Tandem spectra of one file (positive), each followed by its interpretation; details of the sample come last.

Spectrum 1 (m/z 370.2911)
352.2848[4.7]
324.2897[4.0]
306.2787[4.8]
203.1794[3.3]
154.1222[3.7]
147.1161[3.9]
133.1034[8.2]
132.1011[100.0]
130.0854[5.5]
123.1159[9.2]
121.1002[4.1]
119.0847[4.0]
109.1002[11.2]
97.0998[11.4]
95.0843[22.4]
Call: Best ion formula, uncertain: C21H40NO4+. Likely class: Carboxylic acids and derivatives. Observed at 657 s.
Peak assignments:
m/z 95.0843 C7H11+
m/z 97.0998 C7H13+
m/z 109.1002 C8H13+
m/z 121.1002 C9H13+
m/z 123.1159 C9H15+
m/z 130.0854 C6H12NO2+
m/z 132.1011 C6H14NO2+
m/z 306.2787 C20H36NO+ loss of CH2O2 + H2O
m/z 352.2848 C21H38NO3+ loss of H2O

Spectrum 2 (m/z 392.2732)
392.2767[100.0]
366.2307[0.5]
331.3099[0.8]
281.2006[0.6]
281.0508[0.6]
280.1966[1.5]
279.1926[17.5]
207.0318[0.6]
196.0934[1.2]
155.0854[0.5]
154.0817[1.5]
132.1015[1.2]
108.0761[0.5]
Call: Best ion formula, uncertain: C21H39NNaO4+. This ion alone may not settle the call. Observed at 658 s.
Peak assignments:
m/z 132.1015 C6H14NO2+
m/z 154.0817 C6H13NNaO2+
m/z 392.2767 C21H39NNaO4+ precursor

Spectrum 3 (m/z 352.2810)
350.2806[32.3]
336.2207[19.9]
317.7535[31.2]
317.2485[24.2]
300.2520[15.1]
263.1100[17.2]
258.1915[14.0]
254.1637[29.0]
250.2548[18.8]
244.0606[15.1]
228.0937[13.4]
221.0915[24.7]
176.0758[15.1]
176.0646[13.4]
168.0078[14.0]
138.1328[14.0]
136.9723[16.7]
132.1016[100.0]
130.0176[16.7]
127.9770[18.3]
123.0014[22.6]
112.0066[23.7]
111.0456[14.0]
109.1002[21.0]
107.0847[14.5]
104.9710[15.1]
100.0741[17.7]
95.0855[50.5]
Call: Best ion formula, uncertain: C21H38NO3+. Some main peaks are unassigned, so the spectrum may be mixed. Observed at 661 s.

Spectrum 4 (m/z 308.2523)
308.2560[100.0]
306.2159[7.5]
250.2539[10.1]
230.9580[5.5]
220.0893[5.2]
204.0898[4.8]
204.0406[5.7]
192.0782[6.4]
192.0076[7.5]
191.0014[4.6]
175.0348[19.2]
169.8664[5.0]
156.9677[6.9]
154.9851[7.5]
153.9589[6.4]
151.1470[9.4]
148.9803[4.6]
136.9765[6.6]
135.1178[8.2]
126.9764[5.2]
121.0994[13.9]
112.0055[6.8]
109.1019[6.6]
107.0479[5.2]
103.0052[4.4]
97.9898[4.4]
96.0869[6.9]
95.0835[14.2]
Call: Composition C17H35NNaO2+; not identified further. This ion alone may not settle the call. Observed at 669 s.

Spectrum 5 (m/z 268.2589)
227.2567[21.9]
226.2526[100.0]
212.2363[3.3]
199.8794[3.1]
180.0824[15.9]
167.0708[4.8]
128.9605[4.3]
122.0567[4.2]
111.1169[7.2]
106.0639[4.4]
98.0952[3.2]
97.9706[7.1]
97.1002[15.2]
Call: Composition C17H34NO+; not identified further. This scan alone may not settle the call. Observed at 674 s.
Peak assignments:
m/z 97.1002 C7H13+
m/z 111.1169 C8H15+
m/z 226.2526 C15H32N+ loss of C2H2O
Structure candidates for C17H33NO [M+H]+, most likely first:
CCCCC=CCCCCCCCCCNC(C)=O (in silico): 13%
something else: 87%

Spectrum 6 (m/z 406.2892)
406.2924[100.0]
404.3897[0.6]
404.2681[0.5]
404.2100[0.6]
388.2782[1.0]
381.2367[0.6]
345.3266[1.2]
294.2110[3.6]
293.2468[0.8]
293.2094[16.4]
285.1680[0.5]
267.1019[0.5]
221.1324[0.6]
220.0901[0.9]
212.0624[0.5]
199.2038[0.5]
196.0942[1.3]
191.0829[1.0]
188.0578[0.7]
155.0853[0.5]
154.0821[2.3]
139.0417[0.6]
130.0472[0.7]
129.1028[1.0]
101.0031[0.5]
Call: Likely formula C22H41NO4 ([M+Na]+, ion C22H41NNaO4+). Likely class: Carboxylic acids and derivatives. This ion alone may not settle the call. Observed at 676 s.
Peak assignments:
m/z 154.0821 C6H13NNaO2+
m/z 388.2782 C22H39NNaO3+ loss of H2O
m/z 406.2924 C22H41NNaO4+ precursor

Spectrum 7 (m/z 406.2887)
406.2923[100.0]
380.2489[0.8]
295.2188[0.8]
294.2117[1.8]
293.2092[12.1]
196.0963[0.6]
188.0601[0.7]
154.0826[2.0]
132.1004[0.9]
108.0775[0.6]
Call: Likely formula C22H41NO4 ([M+Na]+, ion C22H41NNaO4+). Likely class: Carboxylic acids and derivatives. This ion alone may not settle the call. Observed at 678 s.
Peak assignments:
m/z 108.0775 C5H11NNa+
m/z 132.1004 C6H14NO2+
m/z 154.0826 C6H13NNaO2+
m/z 196.0963 C10H14NO3+
m/z 406.2923 C22H41NNaO4+ precursor

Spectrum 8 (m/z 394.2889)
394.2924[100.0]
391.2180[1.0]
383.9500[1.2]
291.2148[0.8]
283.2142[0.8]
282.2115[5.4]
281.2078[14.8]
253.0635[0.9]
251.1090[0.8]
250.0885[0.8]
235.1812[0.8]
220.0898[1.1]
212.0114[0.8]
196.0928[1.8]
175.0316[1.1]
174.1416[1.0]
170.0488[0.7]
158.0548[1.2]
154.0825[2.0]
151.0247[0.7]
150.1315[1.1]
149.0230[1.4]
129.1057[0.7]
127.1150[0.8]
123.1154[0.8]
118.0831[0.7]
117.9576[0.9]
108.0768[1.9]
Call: Likely formula C21H41NO4 ([M+Na]+, ion C21H41NNaO4+). Likely class: Carboxylic acids and derivatives. This scan alone may not settle the call. Observed at 682 s.
Peak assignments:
m/z 108.0768 C5H11NNa+
m/z 154.0825 C6H13NNaO2+
m/z 196.0928 C8H15NNaO3+
m/z 394.2924 C21H41NNaO4+ precursor
Structure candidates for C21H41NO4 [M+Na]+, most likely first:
CCCCCCCCCCCCC(O)CC(=O)NC(CC(C)C)C(=O)O (in silico): 13%
something else: 87%

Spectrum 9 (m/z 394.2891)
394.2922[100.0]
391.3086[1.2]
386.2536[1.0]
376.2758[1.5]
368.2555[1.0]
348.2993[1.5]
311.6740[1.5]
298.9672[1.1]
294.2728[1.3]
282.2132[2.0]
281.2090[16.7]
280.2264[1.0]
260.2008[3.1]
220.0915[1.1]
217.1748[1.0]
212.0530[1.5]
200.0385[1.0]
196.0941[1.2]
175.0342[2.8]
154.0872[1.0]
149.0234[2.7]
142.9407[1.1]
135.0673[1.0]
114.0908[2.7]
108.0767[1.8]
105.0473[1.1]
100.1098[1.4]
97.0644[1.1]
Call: Likely formula C21H41NO4 ([M+Na]+, ion C21H41NNaO4+). Likely class: Carboxylic acids and derivatives. This scan alone may not settle the call. Observed at 686 s.
Peak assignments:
m/z 97.0644 C6H9O+
m/z 100.1098 C6H14N+
m/z 108.0767 C5H11NNa+
m/z 114.0908 C6H12NO+
m/z 154.0872 C8H12NO2+
m/z 280.2264 C17H30NO2+
m/z 294.2728 C17H37NNaO+
m/z 376.2758 C21H39NNaO3+ loss of H2O
m/z 394.2922 C21H41NNaO4+ precursor
Structure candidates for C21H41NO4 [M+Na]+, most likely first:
CCCCCCCCCCCCC(O)CC(=O)NC(CC(C)C)C(=O)O (in silico): 13%
something else: 87%

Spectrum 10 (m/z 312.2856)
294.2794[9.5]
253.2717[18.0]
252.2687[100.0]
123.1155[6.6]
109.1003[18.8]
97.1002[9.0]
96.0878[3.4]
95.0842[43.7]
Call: Best ion formula, uncertain: C19H38NO2+. This scan alone may not settle the call. Observed at 687 s.
Peak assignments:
m/z 95.0842 C7H11+
m/z 97.1002 C7H13+
m/z 109.1003 C8H13+
m/z 123.1155 C9H15+
m/z 252.2687 C17H34N+ loss of C2H4O2
m/z 294.2794 C19H36NO+ loss of H2O

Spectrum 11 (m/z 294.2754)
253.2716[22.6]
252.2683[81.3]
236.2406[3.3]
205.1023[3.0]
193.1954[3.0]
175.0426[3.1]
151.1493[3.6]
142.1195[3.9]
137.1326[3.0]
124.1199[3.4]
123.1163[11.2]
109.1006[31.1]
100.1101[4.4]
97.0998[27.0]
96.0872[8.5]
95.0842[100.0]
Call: Tentative formulas, best first: C19H36NO+ 0.58. If right, neutral C19H35NO, [M+H]+. If C19H36NO+: main product ions: 252.2683 C17H34N+, 123.1163 C9H15+, 109.1006 C8H13+, 100.1101 C6H14N+, 97.0998 C7H13+, 95.0842 C7H11+. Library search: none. Observed at 688 s.

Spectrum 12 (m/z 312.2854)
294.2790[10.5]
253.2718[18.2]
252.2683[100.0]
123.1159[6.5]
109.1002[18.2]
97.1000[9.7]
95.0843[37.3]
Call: Best ion formula, uncertain: C19H38NO2+. This scan alone may not settle the call. Observed at 689 s.
Peak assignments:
m/z 95.0843 C7H11+
m/z 97.1000 C7H13+
m/z 109.1002 C8H13+
m/z 123.1159 C9H15+
m/z 252.2683 C17H34N+ loss of C2H4O2
m/z 294.2790 C19H36NO+ loss of H2O

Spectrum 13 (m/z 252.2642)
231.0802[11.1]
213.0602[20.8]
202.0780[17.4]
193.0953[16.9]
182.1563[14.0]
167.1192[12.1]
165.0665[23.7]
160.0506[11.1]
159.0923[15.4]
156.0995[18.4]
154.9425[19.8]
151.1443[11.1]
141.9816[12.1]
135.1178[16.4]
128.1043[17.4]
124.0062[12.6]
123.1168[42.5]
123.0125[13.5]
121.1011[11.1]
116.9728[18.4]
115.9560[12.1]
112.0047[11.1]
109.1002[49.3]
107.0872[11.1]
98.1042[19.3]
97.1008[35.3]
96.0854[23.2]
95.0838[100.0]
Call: Best ion formula, uncertain: C17H34N+. Possibly formed in the source. Observed at 690 s.

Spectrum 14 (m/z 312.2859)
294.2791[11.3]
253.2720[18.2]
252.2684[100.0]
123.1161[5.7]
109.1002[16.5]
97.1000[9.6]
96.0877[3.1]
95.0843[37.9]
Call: Composition C19H38NO2+; not identified further. This scan alone may not settle the call. Observed at 692 s.
Peak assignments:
m/z 95.0843 C7H11+
m/z 97.1000 C7H13+
m/z 109.1002 C8H13+
m/z 123.1161 C9H15+
m/z 252.2684 C17H34N+ loss of C2H4O2
m/z 294.2791 C19H36NO+ loss of H2O

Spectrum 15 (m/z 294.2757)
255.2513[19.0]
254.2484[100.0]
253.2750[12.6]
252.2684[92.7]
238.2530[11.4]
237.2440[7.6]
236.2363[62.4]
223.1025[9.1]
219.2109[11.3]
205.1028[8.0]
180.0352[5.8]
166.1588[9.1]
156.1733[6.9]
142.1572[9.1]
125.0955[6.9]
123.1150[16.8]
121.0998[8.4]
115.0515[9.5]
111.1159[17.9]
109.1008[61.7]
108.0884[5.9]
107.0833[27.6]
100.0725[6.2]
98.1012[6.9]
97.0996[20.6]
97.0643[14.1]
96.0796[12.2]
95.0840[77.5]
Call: Best ion formula, uncertain: C19H36NO+. This ion alone may not settle the call. Observed at 693 s.
Peak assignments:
m/z 95.0840 C7H11+
m/z 96.0796 C6H10N+
m/z 97.0643 C6H9O+
m/z 97.0996 C7H13+
m/z 107.0833 C8H11+
m/z 109.1008 C8H13+
m/z 111.1159 C8H15+
m/z 121.0998 C9H13+
m/z 123.1150 C9H15+
m/z 125.0955 C8H13O+
m/z 142.1572 C9H20N+
m/z 156.1733 C10H22N+
m/z 166.1588 C11H20N+
m/z 219.2109 C16H27+ loss of C3H9NO
m/z 236.2363 C16H30N+ loss of C3H6O
m/z 238.2530 C16H32N+ loss of C3H4O
m/z 252.2684 C17H34N+ loss of C2H2O
m/z 254.2484 C16H32NO+ loss of C3H4

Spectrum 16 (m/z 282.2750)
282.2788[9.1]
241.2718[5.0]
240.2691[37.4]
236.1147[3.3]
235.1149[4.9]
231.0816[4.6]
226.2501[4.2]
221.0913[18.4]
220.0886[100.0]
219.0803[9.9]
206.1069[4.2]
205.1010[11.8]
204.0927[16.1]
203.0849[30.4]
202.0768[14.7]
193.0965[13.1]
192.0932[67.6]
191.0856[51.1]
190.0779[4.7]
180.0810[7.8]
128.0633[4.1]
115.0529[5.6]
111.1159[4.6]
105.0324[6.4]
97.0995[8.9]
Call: Best ion formula, uncertain: C18H36NO+. This scan alone may not settle the call. Some main peaks are unassigned, so the spectrum may be mixed. Observed at 698 s.

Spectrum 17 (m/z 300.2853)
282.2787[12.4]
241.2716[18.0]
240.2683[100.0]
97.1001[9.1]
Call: Best ion formula, uncertain: C18H38NO2+. This scan alone may not settle the call. Observed at 700 s.
Peak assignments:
m/z 97.1001 C7H13+
m/z 240.2683 C16H34N+ loss of C2H4O2
m/z 282.2787 C18H36NO+ loss of H2O

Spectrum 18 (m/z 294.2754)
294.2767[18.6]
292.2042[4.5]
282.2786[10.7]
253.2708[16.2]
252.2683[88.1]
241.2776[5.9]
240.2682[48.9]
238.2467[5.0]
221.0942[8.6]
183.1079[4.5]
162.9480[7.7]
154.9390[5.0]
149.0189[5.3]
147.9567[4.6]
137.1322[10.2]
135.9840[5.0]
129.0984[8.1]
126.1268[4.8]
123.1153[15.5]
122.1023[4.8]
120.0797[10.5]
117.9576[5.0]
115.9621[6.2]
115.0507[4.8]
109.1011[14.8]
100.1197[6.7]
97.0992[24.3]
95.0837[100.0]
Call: [M+H]+ of C19H35NO; best candidate, uncertain: hydroxy perhexiline, OC1CCC(C(CC2CCCCN2)C2CCCCC2)CC1. Observed at 702 s.
Peak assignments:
m/z 95.0837 C7H11+
m/z 97.0992 C7H13+
m/z 109.1011 C8H13+
m/z 120.0797 C8H10N+
m/z 123.1153 C9H15+
m/z 126.1268 C8H16N+
m/z 137.1322 C10H17+
m/z 240.2682 C16H34N+ loss of C3H2O
m/z 252.2683 C17H34N+ loss of C2H2O
m/z 294.2767 C19H36NO+ precursor

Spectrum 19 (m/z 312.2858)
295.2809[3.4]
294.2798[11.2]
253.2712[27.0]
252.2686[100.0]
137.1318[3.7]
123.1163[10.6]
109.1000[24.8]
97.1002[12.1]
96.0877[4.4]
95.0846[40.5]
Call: Low-mass fragments fit 97.1002 C7H13+. Tentative formulas, best first: C19H38NO2+ 0.42. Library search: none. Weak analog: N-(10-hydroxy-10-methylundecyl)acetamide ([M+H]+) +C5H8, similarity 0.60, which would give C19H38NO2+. Observed at 705 s.

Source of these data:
Species: Photorhabdus or Xenorhabdus
Mass spectrometer: impact
Preparation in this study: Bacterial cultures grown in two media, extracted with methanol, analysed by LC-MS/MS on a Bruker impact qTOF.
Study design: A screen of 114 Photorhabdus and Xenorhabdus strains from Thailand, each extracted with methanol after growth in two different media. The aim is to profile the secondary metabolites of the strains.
Method: Bruker impact qTOF LC-MS/MS
Material: bacterial culture extract
Extract: methanol
Project: PhotoXeno Thai screen
